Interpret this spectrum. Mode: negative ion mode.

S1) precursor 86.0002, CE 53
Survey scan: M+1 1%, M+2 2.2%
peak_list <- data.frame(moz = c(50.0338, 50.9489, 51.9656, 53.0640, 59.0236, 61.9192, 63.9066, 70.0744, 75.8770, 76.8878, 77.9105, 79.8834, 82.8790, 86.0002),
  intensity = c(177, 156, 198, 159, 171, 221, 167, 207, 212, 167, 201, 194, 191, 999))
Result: Likely inorganic or metal-containing ion. (p = 0.65). Retention time: 31.6 min.

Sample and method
Organism: Rattus norvegicus
Instrument: Thermo Q Exactive Orbitrap
Run details: health: chronic social isolation (depression model); treatment: vehicle (saline); material: serum; time: 3 weeks treatment; chromatography: HILIC; SeQuant ZIC-HILIC (150 x 2.1mm,5um); group: Chronic social isolation
Title: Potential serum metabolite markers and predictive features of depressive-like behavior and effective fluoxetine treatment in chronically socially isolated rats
